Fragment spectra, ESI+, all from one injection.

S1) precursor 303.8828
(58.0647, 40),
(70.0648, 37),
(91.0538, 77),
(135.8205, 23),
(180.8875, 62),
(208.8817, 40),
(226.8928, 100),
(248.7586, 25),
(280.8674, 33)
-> Likely inorganic or metal-containing ion. Confidence 0.80. The spectrum may be mixed. RT = 629 s Collision energy 35.

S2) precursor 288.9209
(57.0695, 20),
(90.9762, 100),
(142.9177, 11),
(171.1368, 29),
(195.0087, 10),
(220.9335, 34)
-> Formula: undetermined. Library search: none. RT = 630 s Collision energy 35.

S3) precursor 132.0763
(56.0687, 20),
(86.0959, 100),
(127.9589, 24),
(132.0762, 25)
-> Ion formula probably C4H10N3O2+. Some main peaks are unassigned, so the spectrum may be mixed. The spectrum may be mixed. RT = 630 s Collision energy 35.

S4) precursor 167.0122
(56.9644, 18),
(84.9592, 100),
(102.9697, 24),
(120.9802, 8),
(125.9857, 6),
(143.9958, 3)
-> Likely inorganic or metal-containing ion. Confidence 0.80. RT = 630 s Collision energy 35.

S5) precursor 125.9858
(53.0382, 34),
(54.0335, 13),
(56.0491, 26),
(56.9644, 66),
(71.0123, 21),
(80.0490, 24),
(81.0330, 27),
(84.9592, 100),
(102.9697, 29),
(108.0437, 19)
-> Formula: undetermined. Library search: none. The spectrum may be mixed. RT = 630 s Collision energy 35.

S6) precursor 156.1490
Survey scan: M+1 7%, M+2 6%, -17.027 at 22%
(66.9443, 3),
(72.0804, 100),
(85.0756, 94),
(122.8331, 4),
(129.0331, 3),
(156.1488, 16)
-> Ion C8H18N3+, likely [M+H]+ of C8H17N3; structure open. Confidence 0.72. RT = 631 s Collision energy 35.
Peak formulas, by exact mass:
- m/z 72.0804 C4H10N+ (C4H8N2 lost)
- m/z 85.0756 C4H9N2+ (C4H9N lost)
- m/z 156.1488 C8H18N3+ precursor

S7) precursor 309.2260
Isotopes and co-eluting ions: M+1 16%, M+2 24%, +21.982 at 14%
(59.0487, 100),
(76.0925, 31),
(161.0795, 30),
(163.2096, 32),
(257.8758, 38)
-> [M+H]+ of C15H32O6; best candidate, uncertain: PPG (5), CC(O)COC(C)COC(C)COC(C)COC(C)CO. Confidence 0.51. RT = 631 s Collision energy 35.
Candidates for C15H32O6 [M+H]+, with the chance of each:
- 51% PPG (5), CC(O)COC(C)COC(C)COC(C)COC(C)CO
- 5% 1,2,3-Tris((1-ethoxy)ethoxy)propane, CCOC(C)OCC(COC(C)OCC)OC(C)OCC
- 3% CC(O)COCC(C)OC(C)COCC(C)OC(C)CO
- 41% other
Peak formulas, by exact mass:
- m/z 59.0487 C3H7O+
- m/z 161.0795 C7H13O4+ (C8H20O2 lost)

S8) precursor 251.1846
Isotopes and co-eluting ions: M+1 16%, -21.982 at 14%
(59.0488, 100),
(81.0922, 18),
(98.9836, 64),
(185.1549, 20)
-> Ion formula C12H27O5+; adduct and structure open. A better scan would help confirm this. RT = 632 s Collision energy 35.

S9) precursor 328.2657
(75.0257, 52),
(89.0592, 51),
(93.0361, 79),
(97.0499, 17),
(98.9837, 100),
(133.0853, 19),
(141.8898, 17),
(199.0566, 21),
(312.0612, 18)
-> Formula: undetermined. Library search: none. The spectrum may be mixed. RT = 632 s Collision energy 35.

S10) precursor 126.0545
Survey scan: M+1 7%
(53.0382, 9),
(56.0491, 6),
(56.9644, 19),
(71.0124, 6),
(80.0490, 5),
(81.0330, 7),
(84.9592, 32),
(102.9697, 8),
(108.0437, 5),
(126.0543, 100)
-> Ion C6H8NO2+, likely [M+H]+ of C6H7NO2; structure open. RT = 632 s Collision energy 35.

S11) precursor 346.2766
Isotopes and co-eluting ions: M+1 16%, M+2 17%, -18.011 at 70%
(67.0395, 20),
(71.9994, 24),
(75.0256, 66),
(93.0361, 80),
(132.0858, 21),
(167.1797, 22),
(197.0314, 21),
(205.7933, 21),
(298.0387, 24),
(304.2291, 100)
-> Neutral losses: C3H6 to 304.2291. Formula candidates: C19H40NO2S+ (score 0.12, explains 50%). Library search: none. RT = 632 s Collision energy 35.

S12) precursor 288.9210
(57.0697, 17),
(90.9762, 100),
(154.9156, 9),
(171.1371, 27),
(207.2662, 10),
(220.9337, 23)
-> Formula: undetermined. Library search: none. RT = 633 s Collision energy 35.

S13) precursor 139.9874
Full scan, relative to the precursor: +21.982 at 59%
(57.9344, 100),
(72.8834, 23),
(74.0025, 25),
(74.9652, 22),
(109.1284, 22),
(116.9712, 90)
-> Likely inorganic or metal-containing ion. Confidence 0.65. RT = 633 s Collision energy 35.

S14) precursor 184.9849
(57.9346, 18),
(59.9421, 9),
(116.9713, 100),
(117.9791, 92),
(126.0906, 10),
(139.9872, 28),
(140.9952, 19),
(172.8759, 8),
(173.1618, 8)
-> Likely inorganic or metal-containing ion. Confidence 0.80. RT = 633 s Collision energy 35.

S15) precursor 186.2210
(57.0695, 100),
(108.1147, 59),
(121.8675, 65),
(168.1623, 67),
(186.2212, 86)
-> Ion formula C12H28N+; adduct and structure open. Some main peaks are unassigned, so the spectrum may be mixed. RT = 633 s Collision energy 35.

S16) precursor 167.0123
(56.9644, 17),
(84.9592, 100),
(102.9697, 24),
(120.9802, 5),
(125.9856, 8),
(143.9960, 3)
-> Likely inorganic or metal-containing ion. Confidence 0.80. The spectrum may be mixed. RT = 633 s Collision energy 35.

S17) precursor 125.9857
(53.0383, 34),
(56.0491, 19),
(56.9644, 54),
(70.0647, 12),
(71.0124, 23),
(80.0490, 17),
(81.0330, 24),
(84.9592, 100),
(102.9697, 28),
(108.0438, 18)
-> Likely calcium adduct ion: CaC3H4NO2+. Confidence 0.65. The spectrum may be mixed. RT = 634 s Collision energy 35.

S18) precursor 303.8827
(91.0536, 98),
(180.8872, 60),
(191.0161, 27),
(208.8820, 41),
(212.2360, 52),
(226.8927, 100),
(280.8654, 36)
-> Likely inorganic or metal-containing ion. A better scan would help confirm this. Confidence 0.78. The spectrum may be mixed. RT = 634 s Collision energy 35.

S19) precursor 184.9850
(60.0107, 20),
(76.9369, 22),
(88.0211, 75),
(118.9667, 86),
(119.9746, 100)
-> Likely inorganic or metal-containing ion. Confidence 0.80. RT = 635 s Collision energy 35.

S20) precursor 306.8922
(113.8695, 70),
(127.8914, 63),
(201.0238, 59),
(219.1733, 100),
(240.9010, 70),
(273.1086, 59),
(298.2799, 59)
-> Likely inorganic or metal-containing ion. A better scan would help confirm this. Confidence 0.78. RT = 635 s Collision energy 35.

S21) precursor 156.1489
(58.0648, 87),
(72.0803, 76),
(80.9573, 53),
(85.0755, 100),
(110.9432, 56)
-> Ion C8H18N3+, likely [M+H]+ of C8H17N3; structure open. Confidence 0.88. The spectrum may be mixed. RT = 635 s Collision energy 35.
Candidates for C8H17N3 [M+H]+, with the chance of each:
- 37% 1-Ethyl-3-(3-dimethylaminopropyl)carbodiimide, CCN=C=NCCCN(C)C
- 7% 1,4-dimethyl-3-propyl-5,6-dihydro-1,2,4-triazine, CCCC1=NN(C)CCN1C
- 3% 2-methyl-1-(1,4,5,6-tetrahydropyrimidin-2-yl)propan-1-amine, CC(C)C(N)C1=NCCCN1
- 53% other
Peak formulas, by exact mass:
- m/z 58.0648 C3H8N+ (C5H10N2 lost)
- m/z 72.0803 C4H10N+ (C4H8N2 lost)
- m/z 85.0755 C4H9N2+ (C4H9N lost)

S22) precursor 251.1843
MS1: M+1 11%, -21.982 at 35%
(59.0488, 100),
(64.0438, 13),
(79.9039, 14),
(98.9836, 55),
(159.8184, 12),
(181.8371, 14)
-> Ion formula probably C12H27O5+. Some main peaks are unassigned, so the spectrum may be mixed. RT = 635 s Collision energy 35.

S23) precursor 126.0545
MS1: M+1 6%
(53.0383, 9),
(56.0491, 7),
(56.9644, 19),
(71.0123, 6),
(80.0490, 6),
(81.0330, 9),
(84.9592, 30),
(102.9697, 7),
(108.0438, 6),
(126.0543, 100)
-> Ion C6H8NO2+, likely [M+H]+ of C6H7NO2; structure open. RT = 635 s Collision energy 35.

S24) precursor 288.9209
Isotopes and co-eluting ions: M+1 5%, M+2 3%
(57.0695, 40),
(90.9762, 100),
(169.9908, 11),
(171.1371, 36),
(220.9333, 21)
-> Formula: undetermined. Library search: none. RT = 636 s Collision energy 35.

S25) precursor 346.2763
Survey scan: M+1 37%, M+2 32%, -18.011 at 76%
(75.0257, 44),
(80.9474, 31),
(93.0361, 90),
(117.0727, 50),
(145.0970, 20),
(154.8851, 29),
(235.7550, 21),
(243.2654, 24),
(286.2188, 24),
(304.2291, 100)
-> Neutral losses: C3H6 to 304.2291. Formula candidates: C19H40NO2S+ (score 0.14, explains 57%). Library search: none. RT = 636 s Collision energy 35.

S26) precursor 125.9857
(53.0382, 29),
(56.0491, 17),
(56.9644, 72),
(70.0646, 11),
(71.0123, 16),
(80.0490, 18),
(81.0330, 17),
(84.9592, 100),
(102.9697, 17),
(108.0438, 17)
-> Formula: undetermined. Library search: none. The spectrum may be mixed. RT = 637 s Collision energy 35.

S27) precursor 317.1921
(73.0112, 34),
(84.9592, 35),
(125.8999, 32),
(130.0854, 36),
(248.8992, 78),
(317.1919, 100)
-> Ion formula probably C12H25N6O4+. A better scan would help confirm this. Some main peaks are unassigned, so the spectrum may be mixed. RT = 637 s Collision energy 35.

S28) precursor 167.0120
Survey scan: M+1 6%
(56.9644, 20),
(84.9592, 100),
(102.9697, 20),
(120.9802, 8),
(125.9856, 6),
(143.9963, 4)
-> Likely calcium adduct ion: CaC5H7N2O2+. Confidence 0.89. RT = 637 s Collision energy 35.

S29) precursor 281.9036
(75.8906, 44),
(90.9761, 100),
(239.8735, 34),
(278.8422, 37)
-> Likely inorganic or metal-containing ion. Confidence 0.65. RT = 637 s Collision energy 35.

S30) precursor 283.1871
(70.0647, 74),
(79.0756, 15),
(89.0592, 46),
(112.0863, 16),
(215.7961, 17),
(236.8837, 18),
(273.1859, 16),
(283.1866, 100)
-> Ion C12H23N6O2+, likely [M+H]+ of C12H22N6O2; structure open. A better scan would help confirm this. Confidence 0.79. The spectrum may be mixed. RT = 637 s Collision energy 35.
Peak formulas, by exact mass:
- m/z 70.0647 C4H8N+
- m/z 112.0863 C5H10N3+ (C7H13N3O2 lost)
- m/z 283.1866 C12H23N6O2+ precursor

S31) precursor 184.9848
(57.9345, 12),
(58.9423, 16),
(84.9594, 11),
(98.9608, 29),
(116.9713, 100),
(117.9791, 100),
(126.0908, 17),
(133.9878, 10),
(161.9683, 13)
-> Likely inorganic or metal-containing ion. Confidence 0.80. RT = 638 s Collision energy 35.

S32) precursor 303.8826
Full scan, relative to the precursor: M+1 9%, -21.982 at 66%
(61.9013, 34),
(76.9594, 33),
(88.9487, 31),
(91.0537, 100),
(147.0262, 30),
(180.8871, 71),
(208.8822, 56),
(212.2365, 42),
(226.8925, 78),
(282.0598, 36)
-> Likely inorganic or metal-containing ion. Confidence 0.80. RT = 639 s Collision energy 35.

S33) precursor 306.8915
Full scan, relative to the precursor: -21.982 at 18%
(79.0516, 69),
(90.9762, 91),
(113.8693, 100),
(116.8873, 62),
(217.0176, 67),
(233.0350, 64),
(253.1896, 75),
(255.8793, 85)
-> Likely inorganic or metal-containing ion. A better scan would help confirm this. Confidence 0.78. RT = 639 s Collision energy 35.

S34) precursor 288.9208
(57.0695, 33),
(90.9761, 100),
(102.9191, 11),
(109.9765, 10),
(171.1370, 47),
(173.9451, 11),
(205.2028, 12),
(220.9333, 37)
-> Formula: undetermined. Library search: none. RT = 639 s Collision energy 35.

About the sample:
Source: Homo sapiens
Instrument: Obitrap ID-X Tribrid
Study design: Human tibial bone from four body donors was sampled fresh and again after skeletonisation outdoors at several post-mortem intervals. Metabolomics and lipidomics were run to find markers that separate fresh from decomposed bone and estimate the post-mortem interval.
Material: tibial bone
Decomposition stage: Fresh
Method: HILIC, positive ESI, metabolomics
Time: 2-10 days (fresh, pre-placement)
Clinical group: deceased body donor
Project: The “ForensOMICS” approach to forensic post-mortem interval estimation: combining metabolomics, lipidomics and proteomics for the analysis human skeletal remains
